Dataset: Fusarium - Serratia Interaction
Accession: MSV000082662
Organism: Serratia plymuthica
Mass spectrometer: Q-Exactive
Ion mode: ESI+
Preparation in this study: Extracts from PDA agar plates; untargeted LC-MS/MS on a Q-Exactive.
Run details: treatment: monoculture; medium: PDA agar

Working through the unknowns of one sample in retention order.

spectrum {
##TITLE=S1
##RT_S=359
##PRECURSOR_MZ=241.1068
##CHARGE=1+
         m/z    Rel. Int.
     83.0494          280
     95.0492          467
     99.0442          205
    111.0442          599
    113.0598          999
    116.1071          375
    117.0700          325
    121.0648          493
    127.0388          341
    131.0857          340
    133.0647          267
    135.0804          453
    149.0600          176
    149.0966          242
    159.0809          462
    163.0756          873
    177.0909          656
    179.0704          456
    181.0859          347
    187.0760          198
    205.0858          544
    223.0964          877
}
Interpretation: Losses from the precursor: H2O to 223.0964, 2 H2O to 205.0858, CH2O2 + H2O to 177.0909, C6H10O4 to 95.0492. Low-mass fragments fit 149.0966 C10H13O+, 135.0804 C9H11O+, 131.0857 C10H11+, 121.0648 C8H9O+, 117.0700 C9H9+, 113.0598 C6H9O2+, 111.0442 C6H7O2+, 99.0442 C5H7O2+, 95.0492 C6H7O+, 83.0494 C5H7O+.

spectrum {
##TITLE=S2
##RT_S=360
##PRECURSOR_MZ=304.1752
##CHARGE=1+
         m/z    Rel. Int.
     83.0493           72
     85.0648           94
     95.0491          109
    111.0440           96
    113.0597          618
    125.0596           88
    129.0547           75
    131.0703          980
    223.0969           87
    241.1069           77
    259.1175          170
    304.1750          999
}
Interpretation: C14H26NO6+; most likely C14H22O6 as [M+NH4]+. No structure assigned.
Assigned peaks: 83.0493: C5H7O+ | 85.0648: C5H9O+ | 95.0491: C6H7O+ | 111.0440: C6H7O2+ | 113.0597: C6H9O2+ | 125.0596: C7H9O2+ | 129.0547: C6H9O3+ | 131.0703: C6H11O3+ | 223.0969: C12H15O4+ (loss of C2H11NO2) | 241.1069: C12H17O5+ (loss of C2H9NO) | 259.1175: C12H19O6+ (loss of C2H7N) | 304.1750: precursor

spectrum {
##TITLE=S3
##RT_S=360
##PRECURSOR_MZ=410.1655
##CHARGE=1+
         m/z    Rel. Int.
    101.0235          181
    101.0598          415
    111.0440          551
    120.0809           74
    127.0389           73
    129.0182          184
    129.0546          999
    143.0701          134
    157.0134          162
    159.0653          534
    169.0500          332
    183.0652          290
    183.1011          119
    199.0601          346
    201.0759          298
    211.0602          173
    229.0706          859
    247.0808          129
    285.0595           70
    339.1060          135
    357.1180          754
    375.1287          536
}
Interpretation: C16H28NO11+; most likely C16H24O11 as [M+NH4]+. No structure assigned.
Assigned peaks: 101.0235: C4H5O3+ | 101.0598: C5H9O2+ | 111.0440: C6H7O2+ | 127.0389: C6H7O3+ | 129.0182: C5H5O4+ | 129.0546: C6H9O3+ | 143.0701: C7H11O3+ | 157.0134: C6H5O5+ | 159.0653: C7H11O4+ | 169.0500: C8H9O4+ | 183.0652: C9H11O4+ | 183.1011: C10H15O3+ | 199.0601: C9H11O5+ | 201.0759: C9H13O5+ | 211.0602: C10H11O5+ | 229.0706: C10H13O6+ | 247.0808: C10H15O7+ | 339.1060: C16H19O8+ (loss of H9NO3) | 357.1180: C16H21O9+ (loss of 2 H2O + NH3) | 375.1287: C16H23O10+ (loss of H2O + NH3)

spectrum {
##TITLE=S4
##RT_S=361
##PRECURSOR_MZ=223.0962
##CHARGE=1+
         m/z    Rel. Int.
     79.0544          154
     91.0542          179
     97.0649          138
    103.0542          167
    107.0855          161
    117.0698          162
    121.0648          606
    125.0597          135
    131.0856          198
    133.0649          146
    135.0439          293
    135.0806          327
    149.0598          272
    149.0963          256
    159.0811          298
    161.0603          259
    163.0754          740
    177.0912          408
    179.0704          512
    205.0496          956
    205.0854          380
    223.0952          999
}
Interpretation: Ion formula C12H15O4+; adduct and structure open.
Possible structures for C12H16O5 [M+H-H2O]+ (probability): 2-carboxyethyl-5-furanpentanoic acid, O=C(O)CCCCc1ccc(CCC(=O)O)o1 (0.10) | something else (0.90)
Assigned peaks: 79.0544: C6H7+ | 91.0542: C7H7+ | 97.0649: C6H9O+ | 103.0542: C8H7+ | 107.0855: C8H11+ | 117.0698: C9H9+ | 121.0648: C8H9O+ | 125.0597: C7H9O2+ (loss of C5H6O2) | 131.0856: C10H11+ (loss of C2H4O4) | 133.0649: C9H9O+ (loss of C3H6O3) | 135.0439: C8H7O2+ (loss of C4H8O2) | 135.0806: C9H11O+ (loss of C3H4O3) | 149.0598: C9H9O2+ (loss of C3H6O2) | 149.0963: C10H13O+ (loss of C2H2O3) | 159.0811: C11H11O+ (loss of CH2O2 + H2O) | 161.0603: C10H9O2+ (loss of C2H6O2) | 163.0754: C10H11O2+ (loss of C2H4O2) | 177.0912: C11H13O2+ (loss of CH2O2) | 179.0704: C10H11O3+ (loss of C2H4O) | 205.0854: C12H13O3+ (loss of H2O) | 223.0952: precursor

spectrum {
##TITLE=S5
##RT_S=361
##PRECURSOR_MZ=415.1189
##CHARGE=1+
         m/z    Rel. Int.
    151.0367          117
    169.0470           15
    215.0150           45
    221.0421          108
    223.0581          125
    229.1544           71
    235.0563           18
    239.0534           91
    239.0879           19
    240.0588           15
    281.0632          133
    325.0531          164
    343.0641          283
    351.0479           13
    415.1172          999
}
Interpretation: Candidate ion formulas, none certain: C20H24NaO6S+ 0.13.

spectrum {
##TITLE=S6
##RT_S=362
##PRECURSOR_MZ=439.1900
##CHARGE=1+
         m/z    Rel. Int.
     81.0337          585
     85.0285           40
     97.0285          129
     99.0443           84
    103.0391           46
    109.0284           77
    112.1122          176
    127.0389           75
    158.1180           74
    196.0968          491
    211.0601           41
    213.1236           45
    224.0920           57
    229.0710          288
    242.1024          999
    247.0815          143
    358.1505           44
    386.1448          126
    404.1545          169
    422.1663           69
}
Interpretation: C17H31N2O11+; most likely C17H27NO11 as [M+NH4]+. No structure assigned.
Assigned peaks: 81.0337: C5H5O+ | 85.0285: C4H5O2+ | 97.0285: C5H5O2+ | 99.0443: C5H7O2+ | 103.0391: C4H7O3+ | 109.0284: C6H5O2+ | 112.1122: C7H14N+ | 127.0389: C6H7O3+ | 158.1180: C8H16NO2+ | 196.0968: C10H14NO3+ | 211.0601: C10H11O5+ | 213.1236: C10H17N2O3+ | 224.0920: C11H14NO4+ | 229.0710: C10H13O6+ | 242.1024: C11H16NO5+ | 247.0815: C10H15O7+ | 358.1505: C16H24NO8+ (loss of CH7NO3) | 386.1448: C17H24NO9+ (loss of 2 H2O + NH3) | 404.1545: C17H26NO10+ (loss of H2O + NH3) | 422.1663: C17H28NO11+ (loss of NH3)

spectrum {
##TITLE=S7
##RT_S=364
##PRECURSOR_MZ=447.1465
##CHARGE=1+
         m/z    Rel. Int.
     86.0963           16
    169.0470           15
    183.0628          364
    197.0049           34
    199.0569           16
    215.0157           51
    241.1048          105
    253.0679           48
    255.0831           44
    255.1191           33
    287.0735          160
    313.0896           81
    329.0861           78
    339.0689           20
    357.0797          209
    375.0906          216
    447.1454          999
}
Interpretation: Candidate ion formulas, none certain: C17H28NaO12+ 0.17.

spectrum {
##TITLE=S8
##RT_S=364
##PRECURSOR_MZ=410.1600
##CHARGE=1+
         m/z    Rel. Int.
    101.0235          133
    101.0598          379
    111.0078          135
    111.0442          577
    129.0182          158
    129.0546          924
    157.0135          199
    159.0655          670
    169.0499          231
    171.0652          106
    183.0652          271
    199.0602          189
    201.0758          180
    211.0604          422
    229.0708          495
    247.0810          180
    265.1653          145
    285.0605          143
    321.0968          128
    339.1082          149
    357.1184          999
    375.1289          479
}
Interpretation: Low-mass fragments fit 157.0135 C6H5O5+, 129.0546 C6H9O3+, 111.0442 C6H7O2+, 111.0078 C5H3O3+, 101.0598 C5H9O2+, 101.0235 C4H5O3+.

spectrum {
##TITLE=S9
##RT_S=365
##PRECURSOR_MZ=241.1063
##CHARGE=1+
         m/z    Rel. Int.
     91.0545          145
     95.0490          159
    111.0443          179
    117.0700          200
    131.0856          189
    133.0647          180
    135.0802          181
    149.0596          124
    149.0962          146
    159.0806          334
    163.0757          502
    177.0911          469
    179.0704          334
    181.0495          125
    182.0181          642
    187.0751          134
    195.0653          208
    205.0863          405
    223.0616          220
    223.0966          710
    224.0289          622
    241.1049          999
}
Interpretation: Losses from the precursor: H2O to 223.0966, 2 H2O to 205.0863, C2H6O to 195.0653, CH2O2 + H2O to 177.0911. Low-mass fragments fit 149.0962 C10H13O+, 131.0856 C10H11+, 117.0700 C9H9+, 111.0443 C6H7O2+, 91.0545 C7H7+. Possible markers: 91.0545 (benzyl or tropylium).

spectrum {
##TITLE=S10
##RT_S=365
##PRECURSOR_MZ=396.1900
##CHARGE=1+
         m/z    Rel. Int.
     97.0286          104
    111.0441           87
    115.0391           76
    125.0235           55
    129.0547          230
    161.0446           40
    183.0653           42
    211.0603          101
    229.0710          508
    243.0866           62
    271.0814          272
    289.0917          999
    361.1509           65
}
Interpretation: Low-mass fragments fit 129.0547 C6H9O3+, 125.0235 C6H5O3+, 115.0391 C5H7O3+, 111.0441 C6H7O2+, 97.0286 C5H5O2+.

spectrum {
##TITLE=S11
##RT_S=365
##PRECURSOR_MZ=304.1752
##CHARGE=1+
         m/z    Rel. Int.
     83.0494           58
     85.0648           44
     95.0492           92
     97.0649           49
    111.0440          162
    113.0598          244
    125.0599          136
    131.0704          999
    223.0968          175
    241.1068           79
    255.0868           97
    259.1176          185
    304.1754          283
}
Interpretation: C14H26NO6+; most likely C14H22O6 as [M+NH4]+. No structure assigned.
Assigned peaks: 83.0494: C5H7O+ | 85.0648: C5H9O+ | 95.0492: C6H7O+ | 97.0649: C6H9O+ | 111.0440: C6H7O2+ | 113.0598: C6H9O2+ | 125.0599: C7H9O2+ | 131.0704: C6H11O3+ | 223.0968: C12H15O4+ (loss of C2H11NO2) | 241.1068: C12H17O5+ (loss of C2H9NO) | 259.1176: C12H19O6+ (loss of C2H7N) | 304.1754: precursor

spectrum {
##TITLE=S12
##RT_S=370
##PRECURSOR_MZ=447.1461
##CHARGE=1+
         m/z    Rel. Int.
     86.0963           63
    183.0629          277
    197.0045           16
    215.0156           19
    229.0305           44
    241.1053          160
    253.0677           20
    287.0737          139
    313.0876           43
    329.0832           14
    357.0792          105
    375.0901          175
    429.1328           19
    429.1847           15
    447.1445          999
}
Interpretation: Low-mass fragments fit 86.0963 C5H12N+. Possible markers: 86.0963 (leucine or isoleucine immonium).

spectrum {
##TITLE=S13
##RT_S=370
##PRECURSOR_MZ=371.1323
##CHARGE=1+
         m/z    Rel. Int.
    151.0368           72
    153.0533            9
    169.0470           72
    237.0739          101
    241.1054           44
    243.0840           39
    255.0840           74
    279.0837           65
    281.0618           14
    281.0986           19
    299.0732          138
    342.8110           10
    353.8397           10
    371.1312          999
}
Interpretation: Candidate ion formulas, none certain: C15H24NaO9+ 0.37.

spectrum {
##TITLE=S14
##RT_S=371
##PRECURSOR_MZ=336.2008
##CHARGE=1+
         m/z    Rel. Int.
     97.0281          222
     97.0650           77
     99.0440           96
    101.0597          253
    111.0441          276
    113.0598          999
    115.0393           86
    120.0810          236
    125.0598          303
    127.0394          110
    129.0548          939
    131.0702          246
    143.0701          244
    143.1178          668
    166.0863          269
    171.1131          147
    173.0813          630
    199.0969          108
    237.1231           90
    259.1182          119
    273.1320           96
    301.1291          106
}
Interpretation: Ion formula probably C15H30NO7+.
Assigned peaks: 97.0281: C5H5O2+ | 97.0650: C6H9O+ | 99.0440: C5H7O2+ | 101.0597: C5H9O2+ | 111.0441: C6H7O2+ | 113.0598: C6H9O2+ | 115.0393: C5H7O3+ | 125.0598: C7H9O2+ | 127.0394: C6H7O3+ | 129.0548: C6H9O3+ | 131.0702: C6H11O3+ | 143.0701: C7H11O3+ | 166.0863: C9H12NO2+ | 173.0813: C8H13O4+ | 259.1182: C12H19O6+ (loss of C3H11NO) | 273.1320: C13H21O6+ (loss of C2H9NO)

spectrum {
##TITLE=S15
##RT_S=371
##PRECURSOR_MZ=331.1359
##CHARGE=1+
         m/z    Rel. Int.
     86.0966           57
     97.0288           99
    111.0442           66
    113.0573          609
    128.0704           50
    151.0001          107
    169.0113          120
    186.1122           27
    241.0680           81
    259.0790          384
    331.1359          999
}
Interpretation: Low-mass fragments fit 111.0442 C6H7O2+, 97.0288 C5H5O2+, 86.0966 C5H12N+. Candidate ion formulas, none certain: C13H24NaO8+ 0.13.

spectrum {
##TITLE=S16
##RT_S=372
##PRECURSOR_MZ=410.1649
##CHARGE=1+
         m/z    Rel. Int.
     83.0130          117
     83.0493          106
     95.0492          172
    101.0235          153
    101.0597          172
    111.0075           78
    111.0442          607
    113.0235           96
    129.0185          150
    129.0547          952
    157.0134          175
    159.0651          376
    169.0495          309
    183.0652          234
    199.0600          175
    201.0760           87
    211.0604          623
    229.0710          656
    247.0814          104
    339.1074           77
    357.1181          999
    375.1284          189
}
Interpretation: C16H28NO11+; most likely C16H24O11 as [M+NH4]+. No structure assigned.
Assigned peaks: 83.0130: C4H3O2+ | 83.0493: C5H7O+ | 95.0492: C6H7O+ | 101.0235: C4H5O3+ | 101.0597: C5H9O2+ | 111.0075: C5H3O3+ | 111.0442: C6H7O2+ | 113.0235: C5H5O3+ | 129.0185: C5H5O4+ | 129.0547: C6H9O3+ | 157.0134: C6H5O5+ | 159.0651: C7H11O4+ | 169.0495: C8H9O4+ | 183.0652: C9H11O4+ | 199.0600: C9H11O5+ | 201.0760: C9H13O5+ | 211.0604: C10H11O5+ | 229.0710: C10H13O6+ | 247.0814: C10H15O7+ | 339.1074: C16H19O8+ (loss of H9NO3) | 357.1181: C16H21O9+ (loss of 2 H2O + NH3) | 375.1284: C16H23O10+ (loss of H2O + NH3)

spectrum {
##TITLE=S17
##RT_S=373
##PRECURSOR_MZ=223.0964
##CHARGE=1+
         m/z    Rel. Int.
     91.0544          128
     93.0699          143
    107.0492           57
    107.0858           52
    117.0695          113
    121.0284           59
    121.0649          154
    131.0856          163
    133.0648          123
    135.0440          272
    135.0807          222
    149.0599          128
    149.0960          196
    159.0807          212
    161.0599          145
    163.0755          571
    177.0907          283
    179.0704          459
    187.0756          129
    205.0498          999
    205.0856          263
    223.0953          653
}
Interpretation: Ion formula C12H15O4+; adduct and structure open.
Possible structures for C12H16O5 [M+H-H2O]+ (probability): 2-carboxyethyl-5-furanpentanoic acid, O=C(O)CCCCc1ccc(CCC(=O)O)o1 (0.10) | something else (0.90)
Assigned peaks: 91.0544: C7H7+ | 93.0699: C7H9+ | 107.0492: C7H7O+ | 107.0858: C8H11+ | 117.0695: C9H9+ | 121.0284: C7H5O2+ | 121.0649: C8H9O+ | 131.0856: C10H11+ (loss of C2H4O4) | 133.0648: C9H9O+ (loss of C3H6O3) | 135.0440: C8H7O2+ (loss of C4H8O2) | 135.0807: C9H11O+ (loss of C3H4O3) | 149.0599: C9H9O2+ (loss of C3H6O2) | 149.0960: C10H13O+ (loss of C2H2O3) | 159.0807: C11H11O+ (loss of CH2O2 + H2O) | 161.0599: C10H9O2+ (loss of C2H6O2) | 163.0755: C10H11O2+ (loss of C2H4O2) | 177.0907: C11H13O2+ (loss of CH2O2) | 179.0704: C10H11O3+ (loss of C2H4O) | 187.0756: C12H11O2+ (loss of 2 H2O) | 205.0856: C12H13O3+ (loss of H2O) | 223.0953: precursor

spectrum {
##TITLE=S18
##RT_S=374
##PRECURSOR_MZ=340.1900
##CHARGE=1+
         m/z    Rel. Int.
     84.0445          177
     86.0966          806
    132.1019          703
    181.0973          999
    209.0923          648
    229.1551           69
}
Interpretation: Low-mass fragments fit 132.1019 C6H14NO2+, 86.0966 C5H12N+, 84.0445 C4H6NO+. Possible markers: 86.0966 (leucine or isoleucine immonium), 84.0445 (glutamate or glutamine fragment). Candidate ion formulas, none certain: C13H30N3O5S+ 0.11.

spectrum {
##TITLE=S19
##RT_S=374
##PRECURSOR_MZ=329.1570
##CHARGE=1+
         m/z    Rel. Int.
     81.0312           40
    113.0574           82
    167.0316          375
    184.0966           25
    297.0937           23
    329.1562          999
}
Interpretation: Ion formula probably C14H26NaO7+.
Assigned peaks: 81.0312: C3H6NaO+ | 113.0574: C4H10NaO2+ | 167.0316: C6H8NaO4+ | 329.1562: precursor

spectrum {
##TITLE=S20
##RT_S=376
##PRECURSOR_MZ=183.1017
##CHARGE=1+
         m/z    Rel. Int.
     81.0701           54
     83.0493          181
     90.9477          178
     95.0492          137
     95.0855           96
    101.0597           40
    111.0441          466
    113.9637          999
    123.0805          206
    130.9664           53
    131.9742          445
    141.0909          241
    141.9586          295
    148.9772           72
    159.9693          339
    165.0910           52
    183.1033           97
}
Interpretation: Ion formula probably C10H15O3+. Some main peaks are unassigned, so the spectrum may be mixed.

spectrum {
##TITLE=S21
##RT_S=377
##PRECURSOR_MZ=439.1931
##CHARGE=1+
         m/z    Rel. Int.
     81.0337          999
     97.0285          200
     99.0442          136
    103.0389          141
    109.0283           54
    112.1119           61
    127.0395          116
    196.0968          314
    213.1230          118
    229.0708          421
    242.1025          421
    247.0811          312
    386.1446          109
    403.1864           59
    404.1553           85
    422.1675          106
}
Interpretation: C17H31N2O11+; most likely C17H27NO11 as [M+NH4]+. No structure assigned.
Assigned peaks: 81.0337: C5H5O+ | 97.0285: C5H5O2+ | 99.0442: C5H7O2+ | 103.0389: C4H7O3+ | 109.0283: C6H5O2+ | 112.1119: C7H14N+ | 127.0395: C6H7O3+ | 196.0968: C10H14NO3+ | 213.1230: C10H17N2O3+ | 229.0708: C10H13O6+ | 242.1025: C11H16NO5+ | 247.0811: C10H15O7+ | 386.1446: C17H24NO9+ (loss of 2 H2O + NH3) | 404.1553: C17H26NO10+ (loss of H2O + NH3) | 422.1675: C17H28NO11+ (loss of NH3)

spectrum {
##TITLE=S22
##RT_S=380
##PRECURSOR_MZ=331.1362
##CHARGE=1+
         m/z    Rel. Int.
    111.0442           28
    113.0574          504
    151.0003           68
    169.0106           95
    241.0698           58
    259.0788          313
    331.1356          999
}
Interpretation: Candidate ion formulas, none certain: C13H24NaO8+ 0.64. If right, neutral C13H24O8, [M+Na]+. Under C13H24NaO8+: fragments: 259.0788 C9H16NaO7+, 169.0106 C5H6NaO5+, 113.0574 C4H10NaO2+, 111.0442 C6H7O2+.
